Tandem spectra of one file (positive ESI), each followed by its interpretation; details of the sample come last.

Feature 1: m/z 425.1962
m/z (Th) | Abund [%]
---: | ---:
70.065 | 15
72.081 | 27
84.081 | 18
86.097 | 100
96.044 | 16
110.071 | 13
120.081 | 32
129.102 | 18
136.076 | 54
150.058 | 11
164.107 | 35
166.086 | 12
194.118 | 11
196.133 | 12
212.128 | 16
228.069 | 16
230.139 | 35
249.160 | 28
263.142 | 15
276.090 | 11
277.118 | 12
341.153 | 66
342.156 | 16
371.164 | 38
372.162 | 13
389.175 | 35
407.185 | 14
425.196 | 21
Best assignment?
Tentative composition C17H30N4NaO7+. Another ion of the same compound would help confirm this. (p = 0.51). Observed at 72 s.
Peaks: 70.065: C4H8N+ | 72.081: C4H10N+ | 84.081: C5H10N+ | 86.097: C5H12N+ | 96.044: C5H6NO+ | 110.071: C5H8N3+ | 136.076: C8H10NO+ | 164.107: C10H14NO+ | 166.086: C9H12NO2+ | 194.118: C11H16NO2+ | 196.133: C11H18NO2+ | 212.128: C11H18NO3+ | 230.139: C11H20NO4+ | 249.160: C14H21N2O2+ | 425.196: precursor

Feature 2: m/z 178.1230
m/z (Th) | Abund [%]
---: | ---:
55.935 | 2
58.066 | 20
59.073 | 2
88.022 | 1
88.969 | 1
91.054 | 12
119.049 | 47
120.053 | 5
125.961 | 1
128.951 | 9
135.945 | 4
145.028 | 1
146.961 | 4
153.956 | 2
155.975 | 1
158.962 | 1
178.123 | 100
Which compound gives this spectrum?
Likely trimethyl(phenacyl)azanium, C[N+](C)(C)CC(=O)c1ccccc1 (C11H16NO, [M]+). (p = 0.76). Observed at 76 s.
Peaks: 58.066: C3H8N+ dimethyliminium | 91.054: C7H7+ (C4H9NO lost) | 119.049: C8H7O+ (C3H9N lost) | 178.123: precursor
Ranked candidates for C11H16NO [M]+: trimethyl(phenacyl)azanium, C[N+](C)(C)CC(=O)c1ccccc1: 0.76 | something else: 0.24

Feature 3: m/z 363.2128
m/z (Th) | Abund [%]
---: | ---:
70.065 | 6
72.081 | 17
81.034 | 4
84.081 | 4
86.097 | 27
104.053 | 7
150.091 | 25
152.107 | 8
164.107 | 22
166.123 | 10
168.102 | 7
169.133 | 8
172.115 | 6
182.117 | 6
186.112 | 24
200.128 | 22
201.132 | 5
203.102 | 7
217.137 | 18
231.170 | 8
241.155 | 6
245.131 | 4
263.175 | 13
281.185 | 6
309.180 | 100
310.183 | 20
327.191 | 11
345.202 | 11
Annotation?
Likely formula C16H30N2O7 ([M+H]+, ion C16H31N2O7+). (p = 0.83). Observed at 80 s.
Peaks: 70.065: C4H8N+ | 72.081: C4H10N+ | 81.034: C5H5O+ | 84.081: C5H10N+ | 86.097: C5H12N+ | 150.091: C9H12NO+ | 152.107: C9H14NO+ | 164.107: C10H14NO+ | 166.123: C10H16NO+ | 168.102: C9H14NO2+ | 169.133: C9H17N2O+ | 182.117: C10H16NO2+ | 186.112: C9H16NO3+ | 200.128: C10H18NO3+ | 203.102: C8H15N2O4+ | 231.170: C11H23N2O3+ | 241.155: C12H21N2O3+ | 263.175: C15H23N2O2+ | 281.185: C15H25N2O3+ (CH6O4 lost) | 309.180: C16H25N2O4+ (3 H2O lost) | 327.191: C16H27N2O5+ (2 H2O lost) | 345.202: C16H29N2O6+ (H2O lost)

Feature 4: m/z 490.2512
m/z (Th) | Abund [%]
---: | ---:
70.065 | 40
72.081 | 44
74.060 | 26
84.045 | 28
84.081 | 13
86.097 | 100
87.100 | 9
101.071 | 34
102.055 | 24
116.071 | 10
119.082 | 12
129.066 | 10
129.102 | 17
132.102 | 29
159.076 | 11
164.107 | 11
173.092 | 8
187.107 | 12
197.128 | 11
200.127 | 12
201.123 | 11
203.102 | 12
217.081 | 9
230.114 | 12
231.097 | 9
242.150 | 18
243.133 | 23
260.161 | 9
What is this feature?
By mass alone: 116.071 C5H10NO2+, 102.055 C4H8NO2+, 101.071 C4H9N2O+, 86.097 C5H12N+, 84.081 C5H10N+, 84.045 C4H6NO+, 74.060 C3H8NO+, 72.081 C4H10N+, 70.065 C4H8N+. Possible markers: 86.097 (leucine or isoleucine immonium), 84.045 (glutamate or glutamine fragment), 70.065 (proline immonium). Observed at 79 s.

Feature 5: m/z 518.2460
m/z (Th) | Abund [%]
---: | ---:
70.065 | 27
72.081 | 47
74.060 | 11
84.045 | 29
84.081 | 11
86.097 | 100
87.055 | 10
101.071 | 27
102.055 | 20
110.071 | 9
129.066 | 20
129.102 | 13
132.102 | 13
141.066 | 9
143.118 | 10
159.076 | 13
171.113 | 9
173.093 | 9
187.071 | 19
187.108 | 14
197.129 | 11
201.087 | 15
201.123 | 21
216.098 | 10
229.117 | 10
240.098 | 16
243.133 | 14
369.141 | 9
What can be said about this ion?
Likely formula C21H35N5O10 ([M+H]+, ion C21H36N5O10+). (p = 0.73). Observed at 79 s.
Peaks: 70.065: C4H8N+ | 72.081: C4H10N+ | 74.060: C3H8NO+ | 84.045: C4H6NO+ | 84.081: C5H10N+ | 86.097: C5H12N+ | 87.055: C3H7N2O+ | 101.071: C4H9N2O+ | 102.055: C4H8NO2+ | 110.071: C5H8N3+ | 129.066: C5H9N2O2+ | 132.102: C6H14NO2+ | 141.066: C6H9N2O2+ | 143.118: C7H15N2O+ | 159.076: C6H11N2O3+ | 171.113: C8H15N2O2+ | 173.093: C7H13N2O3+ | 187.071: C7H11N2O4+ | 187.108: C8H15N2O3+ | 197.129: C10H17N2O2+ | 201.087: C8H13N2O4+ | 201.123: C9H17N2O3+ | 216.098: C8H14N3O4+ | 229.117: C10H17N2O4+ | 240.098: C10H14N3O4+ | 243.133: C11H19N2O4+ | 369.141: C15H21N4O7+

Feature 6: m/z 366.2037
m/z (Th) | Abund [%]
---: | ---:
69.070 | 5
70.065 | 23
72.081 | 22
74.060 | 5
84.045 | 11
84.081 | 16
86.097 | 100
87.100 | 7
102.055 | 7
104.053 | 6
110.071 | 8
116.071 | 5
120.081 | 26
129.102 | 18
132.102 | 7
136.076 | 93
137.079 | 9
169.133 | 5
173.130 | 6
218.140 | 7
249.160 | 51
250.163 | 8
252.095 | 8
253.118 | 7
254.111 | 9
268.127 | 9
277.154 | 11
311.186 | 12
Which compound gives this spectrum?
Tentatively Tyr-Ile-Ala, CCC(C)C(NC(=O)C(N)Cc1ccc(O)cc1)C(=O)NC(C)C(=O)O or a related isomer (C18H27N3O5, [M+H]+). (p = 0.51). Observed at 78 s.
Peaks: 69.070: C5H9+ | 70.065: C4H8N+ | 72.081: C4H10N+ | 74.060: C3H8NO+ | 84.045: C4H6NO+ | 84.081: C5H10N+ | 86.097: C5H12N+ | 102.055: C4H8NO2+ | 110.071: C5H8N3+ | 116.071: C5H10NO2+ | 132.102: C6H14NO2+ | 136.076: C8H10NO+ | 169.133: C9H17N2O+ | 218.140: C10H20NO4+ | 249.160: C14H21N2O2+ | 253.118: C12H17N2O4+ | 268.127: C12H18N3O4+ (C6H10O lost) | 277.154: C15H21N2O3+ (C3H7NO2 lost) | 311.186: C17H27O5+ (CHN3 lost)

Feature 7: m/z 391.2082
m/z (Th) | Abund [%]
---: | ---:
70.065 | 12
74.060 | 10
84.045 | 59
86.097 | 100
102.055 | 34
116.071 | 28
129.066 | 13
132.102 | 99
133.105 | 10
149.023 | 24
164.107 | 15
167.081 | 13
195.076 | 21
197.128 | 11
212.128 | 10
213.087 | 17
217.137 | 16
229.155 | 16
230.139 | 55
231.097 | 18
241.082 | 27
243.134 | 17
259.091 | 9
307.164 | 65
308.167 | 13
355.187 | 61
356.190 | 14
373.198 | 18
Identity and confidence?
Likely formula C17H30N2O8 ([M+H]+, ion C17H31N2O8+). A better scan would help confirm this. (p = 0.70). Observed at 74 s.
Peaks: 70.065: C4H8N+ | 74.060: C3H8NO+ | 84.045: C4H6NO+ | 86.097: C5H12N+ | 102.055: C4H8NO2+ | 116.071: C5H10NO2+ | 129.066: C5H9N2O2+ | 132.102: C6H14NO2+ | 149.023: C8H5O3+ | 164.107: C10H14NO+ | 167.081: C8H11N2O2+ | 195.076: C9H11N2O3+ | 197.128: C10H17N2O2+ | 212.128: C11H18NO3+ | 213.087: C9H13N2O4+ | 229.155: C11H21N2O3+ | 230.139: C11H20NO4+ | 231.097: C9H15N2O5+ | 243.134: C11H19N2O4+ | 259.091: C10H15N2O6+ | 307.164: C16H23N2O4+ (CH8O4 lost) | 355.187: C17H27N2O6+ (2 H2O lost) | 373.198: C17H29N2O7+ (H2O lost)

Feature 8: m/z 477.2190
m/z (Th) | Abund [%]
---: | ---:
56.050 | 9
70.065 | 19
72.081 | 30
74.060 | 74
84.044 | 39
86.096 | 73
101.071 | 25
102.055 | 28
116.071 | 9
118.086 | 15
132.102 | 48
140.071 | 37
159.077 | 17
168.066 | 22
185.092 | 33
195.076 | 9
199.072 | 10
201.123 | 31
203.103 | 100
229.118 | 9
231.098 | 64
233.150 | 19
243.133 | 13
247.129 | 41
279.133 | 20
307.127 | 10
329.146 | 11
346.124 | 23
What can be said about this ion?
Likely formula C19H32N4O10 ([M+H]+, ion C19H33N4O10+). (p = 0.79). Observed at 75 s.
Peaks: 56.050: C3H6N+ | 70.065: C4H8N+ | 72.081: C4H10N+ | 74.060: C3H8NO+ | 84.044: C4H6NO+ | 86.096: C5H12N+ | 101.071: C4H9N2O+ | 102.055: C4H8NO2+ | 116.071: C5H10NO2+ | 118.086: C5H12NO2+ | 132.102: C6H14NO2+ | 140.071: C7H10NO2+ | 159.077: C6H11N2O3+ | 168.066: C8H10NO3+ | 185.092: C8H13N2O3+ | 195.076: C9H11N2O3+ | 199.072: C8H11N2O4+ | 201.123: C9H17N2O3+ | 203.103: C8H15N2O4+ | 229.118: C10H17N2O4+ | 231.098: C9H15N2O5+ | 233.150: C10H21N2O4+ | 243.133: C11H19N2O4+ | 247.129: C10H19N2O5+ | 279.133: C14H19N2O4+ | 346.124: C13H20N3O8+

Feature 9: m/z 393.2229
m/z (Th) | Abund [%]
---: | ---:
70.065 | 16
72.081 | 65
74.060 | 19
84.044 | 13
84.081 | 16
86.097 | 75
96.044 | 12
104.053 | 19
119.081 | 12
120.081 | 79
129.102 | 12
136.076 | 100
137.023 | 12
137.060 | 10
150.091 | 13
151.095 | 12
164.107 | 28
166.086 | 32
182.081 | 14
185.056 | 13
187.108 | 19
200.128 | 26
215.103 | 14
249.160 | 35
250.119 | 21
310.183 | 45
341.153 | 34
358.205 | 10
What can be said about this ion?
Tentative composition C17H33N2O8+. A better scan would help confirm this. (p = 0.72). Observed at 82 s.
Peaks: 70.065: C4H8N+ | 72.081: C4H10N+ | 74.060: C3H8NO+ | 84.044: C4H6NO+ | 84.081: C5H10N+ | 86.097: C5H12N+ | 96.044: C5H6NO+ | 119.081: C4H11N2O2+ | 136.076: C8H10NO+ | 137.023: C7H5O3+ | 137.060: C8H9O2+ | 150.091: C9H12NO+ | 164.107: C10H14NO+ | 166.086: C9H12NO2+ | 182.081: C9H12NO3+ | 185.056: C7H9N2O4+ | 187.108: C8H15N2O3+ | 200.128: C10H18NO3+ | 215.103: C9H15N2O4+ | 249.160: C14H21N2O2+ | 310.183: C13H28NO7+ (C4H5NO lost)

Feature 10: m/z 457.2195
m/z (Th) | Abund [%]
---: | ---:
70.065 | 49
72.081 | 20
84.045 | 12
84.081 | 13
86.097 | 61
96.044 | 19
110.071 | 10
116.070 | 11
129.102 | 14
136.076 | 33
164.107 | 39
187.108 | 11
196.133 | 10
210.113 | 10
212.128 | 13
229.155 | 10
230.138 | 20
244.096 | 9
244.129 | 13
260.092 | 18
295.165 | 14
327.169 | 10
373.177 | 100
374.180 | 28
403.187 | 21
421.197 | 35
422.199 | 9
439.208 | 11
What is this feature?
Likely formula C21H32N2O9 ([M+H]+, ion C21H33N2O9+). A better scan would help confirm this. (p = 0.74). Observed at 75 s.
Peaks: 70.065: C4H8N+ | 72.081: C4H10N+ | 84.045: C4H6NO+ | 84.081: C5H10N+ | 86.097: C5H12N+ | 96.044: C5H6NO+ | 116.070: C5H10NO2+ | 136.076: C8H10NO+ | 164.107: C10H14NO+ | 187.108: C8H15N2O3+ | 196.133: C11H18NO2+ | 210.113: C11H16NO3+ | 212.128: C11H18NO3+ | 229.155: C11H21N2O3+ | 230.138: C11H20NO4+ | 244.096: C14H14NO3+ | 295.165: C15H23N2O4+ | 327.169: C19H23N2O3+ | 373.177: C20H25N2O5+ (CH8O4 lost) | 403.187: C21H27N2O6+ (3 H2O lost) | 421.197: C21H29N2O7+ (2 H2O lost) | 439.208: C21H31N2O8+ (H2O lost)

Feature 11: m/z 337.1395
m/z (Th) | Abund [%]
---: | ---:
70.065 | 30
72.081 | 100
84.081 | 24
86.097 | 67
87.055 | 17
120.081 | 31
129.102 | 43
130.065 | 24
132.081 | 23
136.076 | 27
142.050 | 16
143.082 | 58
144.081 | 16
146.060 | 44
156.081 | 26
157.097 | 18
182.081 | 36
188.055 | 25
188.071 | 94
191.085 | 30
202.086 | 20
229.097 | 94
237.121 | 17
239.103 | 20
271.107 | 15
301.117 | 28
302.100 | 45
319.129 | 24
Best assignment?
Losses from the precursor: H2O to 319.129, 2 H2O to 301.117. Tentative formulas, best first: C16H21N2O6+ (100% of fragment height). The first would be C16H20N2O6 as [M+H]+. Assuming C16H21N2O6+: fragment formulas: 319.129 C16H19N2O5+, 302.100 C16H16NO5+, 301.117 C16H17N2O4+, 271.107 C15H15N2O3+, 239.103 C11H15N2O4+, 229.097 C13H13N2O2+, 202.086 C12H12NO2+, 191.085 C15H11+, 188.071 C11H10NO2+, 188.055 C7H10NO5+, 182.081 C9H12NO3+, 157.097 C7H13N2O2+, 156.081 C11H10N+, 146.060 C9H8NO+, 144.081 C10H10N+, 143.082 C6H11N2O2+, 142.050 C6H8NO3+, 136.076 C8H10NO+, 132.081 C9H10N+, 130.065 C9H8N+, 87.055 C3H7N2O+, 86.097 C5H12N+, 84.081 C5H10N+, 72.081 C4H10N+, 70.065 C4H8N+. Observed at 74 s.

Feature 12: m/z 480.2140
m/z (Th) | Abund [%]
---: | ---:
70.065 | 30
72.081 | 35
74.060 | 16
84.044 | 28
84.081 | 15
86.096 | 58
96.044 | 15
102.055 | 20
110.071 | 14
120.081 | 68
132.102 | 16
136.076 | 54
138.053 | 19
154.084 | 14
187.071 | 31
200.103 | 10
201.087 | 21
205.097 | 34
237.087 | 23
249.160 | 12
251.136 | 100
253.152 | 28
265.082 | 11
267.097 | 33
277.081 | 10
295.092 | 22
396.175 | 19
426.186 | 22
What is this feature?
By mass alone: 102.055 C4H8NO2+, 86.096 C5H12N+, 84.081 C5H10N+, 84.044 C4H6NO+, 74.060 C3H8NO+, 72.081 C4H10N+, 70.065 C4H8N+. Possible markers: 86.096 (leucine or isoleucine immonium), 84.044 (glutamate or glutamine fragment), 70.065 (proline immonium). Observed at 66 s.

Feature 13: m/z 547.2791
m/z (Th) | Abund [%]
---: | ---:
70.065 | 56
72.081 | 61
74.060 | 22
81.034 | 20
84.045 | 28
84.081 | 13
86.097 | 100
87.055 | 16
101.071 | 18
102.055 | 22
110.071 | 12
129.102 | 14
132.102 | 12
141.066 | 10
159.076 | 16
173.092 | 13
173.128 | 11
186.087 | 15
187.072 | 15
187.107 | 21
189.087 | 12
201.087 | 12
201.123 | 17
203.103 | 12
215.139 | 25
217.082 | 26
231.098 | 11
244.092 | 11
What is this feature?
By mass alone: 102.055 C4H8NO2+, 101.071 C4H9N2O+, 87.055 C3H7N2O+, 86.097 C5H12N+, 84.081 C5H10N+, 84.045 C4H6NO+, 74.060 C3H8NO+, 72.081 C4H10N+, 70.065 C4H8N+. Possible markers: 86.097 (leucine or isoleucine immonium), 84.045 (glutamate or glutamine fragment), 70.065 (proline immonium). Observed at 82 s.

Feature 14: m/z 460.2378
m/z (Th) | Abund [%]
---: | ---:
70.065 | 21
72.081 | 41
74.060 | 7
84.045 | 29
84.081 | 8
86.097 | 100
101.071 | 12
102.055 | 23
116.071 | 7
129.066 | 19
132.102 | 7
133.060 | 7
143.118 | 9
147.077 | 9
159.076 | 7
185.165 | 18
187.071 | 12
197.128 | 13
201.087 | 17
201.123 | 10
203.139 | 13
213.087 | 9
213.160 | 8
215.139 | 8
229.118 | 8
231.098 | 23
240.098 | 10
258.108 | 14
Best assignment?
Likely formula C19H33N5O8 ([M+H]+, ion C19H34N5O8+). (p = 0.83). Observed at 65 s.
Peaks: 70.065: C4H8N+ | 72.081: C4H10N+ | 74.060: C3H8NO+ | 84.045: C4H6NO+ | 84.081: C5H10N+ | 86.097: C5H12N+ | 101.071: C4H9N2O+ | 102.055: C4H8NO2+ | 116.071: C5H10NO2+ | 129.066: C5H9N2O2+ | 132.102: C6H14NO2+ | 133.060: C4H9N2O3+ | 143.118: C7H15N2O+ | 147.077: C5H11N2O3+ | 159.076: C6H11N2O3+ | 185.165: C10H21N2O+ | 187.071: C7H11N2O4+ | 197.128: C10H17N2O2+ | 201.087: C8H13N2O4+ | 201.123: C9H17N2O3+ | 203.139: C9H19N2O3+ | 213.087: C9H13N2O4+ | 213.160: C11H21N2O2+ | 215.139: C10H19N2O3+ | 229.118: C10H17N2O4+ | 231.098: C9H15N2O5+ | 240.098: C10H14N3O4+ | 258.108: C10H16N3O5+

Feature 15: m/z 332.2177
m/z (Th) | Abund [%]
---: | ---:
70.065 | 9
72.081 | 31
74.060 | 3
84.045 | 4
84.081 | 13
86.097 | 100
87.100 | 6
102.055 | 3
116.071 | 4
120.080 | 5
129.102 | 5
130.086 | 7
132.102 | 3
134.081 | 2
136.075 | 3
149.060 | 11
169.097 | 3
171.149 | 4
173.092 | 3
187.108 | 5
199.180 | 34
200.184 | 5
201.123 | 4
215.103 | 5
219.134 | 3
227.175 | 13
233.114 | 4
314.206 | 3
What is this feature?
Tentatively Leu-Ile-Ser, CCC(C)C(NC(=O)C(N)CC(C)C)C(=O)NC(CO)C(=O)O or a related isomer (C15H29N3O5, [M+H]+). (p = 0.51). Observed at 80 s.
Peaks: 70.065: C4H8N+ | 72.081: C4H10N+ | 84.045: C4H6NO+ | 84.081: C5H10N+ | 86.097: C5H12N+ | 130.086: C6H12NO2+ | 149.060: C9H9O2+ | 171.149: C9H19N2O+ | 187.108: C8H15N2O3+ | 199.180: C11H23N2O+ | 215.103: C9H15N2O4+ | 227.175: C12H23N2O2+
Ranked candidates for C15H29N3O5 [M+H]+: Leu-Leu-Ser, CC(C)CC(N)C(=O)NC(CC(C)C)C(=O)NC(CO)C(=O)O: 0.15 | Ile-Leu-Ser, CCC(C)C(N)C(=O)NC(CC(C)C)C(=O)NC(CO)C(=O)O: 0.07 | Leu-Ile-Ser, CCC(C)C(NC(=O)C(N)CC(C)C)C(=O)NC(CO)C(=O)O: 0.06 | something else: 0.72

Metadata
Organism or sample type: Mus musculus
MS platform: Q Exactive
Method: C18 UHPLC, Q Exactive, positive mode
Strain: C57BL/6N
Material: feces
Title: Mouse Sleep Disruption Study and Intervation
